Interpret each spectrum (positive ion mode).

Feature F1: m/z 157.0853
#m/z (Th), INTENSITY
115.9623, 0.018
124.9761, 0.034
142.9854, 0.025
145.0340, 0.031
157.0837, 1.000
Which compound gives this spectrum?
Reads as inorganic or metal-containing ion. A better scan would help confirm this. Estimated probability 0.76. Observed at 3.1 min.

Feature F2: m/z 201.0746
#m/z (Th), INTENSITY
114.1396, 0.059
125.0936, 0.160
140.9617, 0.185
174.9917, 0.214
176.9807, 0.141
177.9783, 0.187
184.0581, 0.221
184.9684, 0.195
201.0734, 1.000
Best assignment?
Reads as inorganic or metal-containing ion. A better scan would help confirm this. Estimated probability 0.78. Observed at 3.1 min.

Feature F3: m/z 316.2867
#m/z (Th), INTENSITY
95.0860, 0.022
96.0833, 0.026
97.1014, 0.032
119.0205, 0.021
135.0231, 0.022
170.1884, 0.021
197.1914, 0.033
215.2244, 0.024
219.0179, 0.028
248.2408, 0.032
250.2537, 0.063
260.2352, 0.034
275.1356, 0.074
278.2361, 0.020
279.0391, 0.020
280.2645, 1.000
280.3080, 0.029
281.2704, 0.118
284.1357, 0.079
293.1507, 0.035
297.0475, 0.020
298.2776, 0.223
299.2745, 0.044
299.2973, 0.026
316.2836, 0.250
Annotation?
C18H38NO3+; most likely C18H37NO3 as [M+H]+. No structure assigned. Estimated probability 0.78. Observed at 4.8 min.
Peaks: 316.2836 precursor; 298.2776 C18H36NO2+ (H2O lost); 280.2645 C18H34NO+ (2 H2O lost); 250.2537 C17H32N+ (CH6O3 lost)

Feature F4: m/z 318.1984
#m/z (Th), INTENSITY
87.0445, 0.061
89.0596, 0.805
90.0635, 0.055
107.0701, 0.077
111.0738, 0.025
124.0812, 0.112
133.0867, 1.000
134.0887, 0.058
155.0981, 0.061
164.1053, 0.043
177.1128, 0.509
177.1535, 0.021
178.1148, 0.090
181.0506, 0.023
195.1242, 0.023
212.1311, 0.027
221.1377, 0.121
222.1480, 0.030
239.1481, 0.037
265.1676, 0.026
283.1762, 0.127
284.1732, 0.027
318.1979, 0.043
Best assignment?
Small ions: 107.0701 C4H11O3+, 89.0596 C4H9O2+, 87.0445 C4H7O2+. No confident formula. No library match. Observed at 3.0 min.

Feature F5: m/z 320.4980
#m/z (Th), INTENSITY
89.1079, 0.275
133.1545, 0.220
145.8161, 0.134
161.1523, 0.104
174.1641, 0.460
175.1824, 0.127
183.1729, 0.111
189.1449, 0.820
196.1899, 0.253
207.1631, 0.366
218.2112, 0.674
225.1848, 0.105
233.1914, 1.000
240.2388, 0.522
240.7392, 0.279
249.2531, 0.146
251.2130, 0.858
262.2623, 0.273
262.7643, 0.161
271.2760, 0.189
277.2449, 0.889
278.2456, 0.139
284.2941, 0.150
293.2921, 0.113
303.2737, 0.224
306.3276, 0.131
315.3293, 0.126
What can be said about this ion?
Small ions: 89.1079 C4H13N2+. No confident formula. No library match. Observed at 3.4 min.

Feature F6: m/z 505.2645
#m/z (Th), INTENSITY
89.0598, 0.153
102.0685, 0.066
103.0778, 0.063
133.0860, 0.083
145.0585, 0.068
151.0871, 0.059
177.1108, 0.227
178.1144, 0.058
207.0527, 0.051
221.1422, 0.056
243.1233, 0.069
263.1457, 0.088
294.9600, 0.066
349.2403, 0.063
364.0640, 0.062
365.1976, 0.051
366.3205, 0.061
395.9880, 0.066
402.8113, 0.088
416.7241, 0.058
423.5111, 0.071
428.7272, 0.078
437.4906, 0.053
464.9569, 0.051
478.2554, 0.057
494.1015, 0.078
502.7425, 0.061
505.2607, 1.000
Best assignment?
Precursor loses HCN to 478.2554. Small ions: 89.0598 C4H9O2+. No confident formula. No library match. Observed at 4.3 min.

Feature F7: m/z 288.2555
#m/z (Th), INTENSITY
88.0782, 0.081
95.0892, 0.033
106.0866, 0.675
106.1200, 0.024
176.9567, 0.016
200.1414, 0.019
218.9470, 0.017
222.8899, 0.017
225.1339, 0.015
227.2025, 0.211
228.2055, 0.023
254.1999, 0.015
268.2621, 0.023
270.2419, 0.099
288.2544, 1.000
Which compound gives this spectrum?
[M+H]+ of C16H33NO3; a weak lead is Lauryl diethanolamide, CCCCCCCCCCCC(=O)N(CCO)CCO or something close to it. Likely class: Fatty Acyls. A better scan would help confirm this. Estimated probability 0.56. Observed at 5.2 min.
Structure candidates for C16H33NO3 [M+H]+, most likely first: Lauryl diethanolamide, CCCCCCCCCCCC(=O)N(CCO)CCO (0.31); other (0.69)
Peaks: 270.2419 C16H32NO2+ (H2O lost); 227.2025 C14H27O2+ (C2H7NO lost); 106.0866 C4H12NO2+

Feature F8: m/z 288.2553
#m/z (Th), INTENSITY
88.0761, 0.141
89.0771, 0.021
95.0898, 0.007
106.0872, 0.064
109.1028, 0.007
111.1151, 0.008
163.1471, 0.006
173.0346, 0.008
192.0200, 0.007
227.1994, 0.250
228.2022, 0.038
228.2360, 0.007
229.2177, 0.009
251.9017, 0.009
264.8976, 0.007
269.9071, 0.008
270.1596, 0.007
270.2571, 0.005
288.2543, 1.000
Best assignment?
[M+H]+ of C16H33NO3; a weak lead is Lauryl diethanolamide, CCCCCCCCCCCC(=O)N(CCO)CCO or something close to it. Likely class: Fatty Acyls. Estimated probability 0.59. Observed at 4.8 min.
Structure candidates for C16H33NO3 [M+H]+, most likely first: Lauryl diethanolamide, CCCCCCCCCCCC(=O)N(CCO)CCO (0.59); 2-(2-hydroxyethylamino)ethyl dodecanoate, CCCCCCCCCCCC(=O)OCCNCCO (0.06); other (0.35)
Peaks: 288.2543 precursor; 227.1994 C14H27O2+ (C2H7NO lost); 106.0872 C4H12NO2+; 88.0761 C4H10NO+

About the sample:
Source: Homo sapiens
MS platform: maXis
Extract: ethanol-water 1:1
Method: C18 reverse phase, ESI positive, maXis
Clinical group: healthy
Material: facial skin swab
Study: Shiseido skin samples
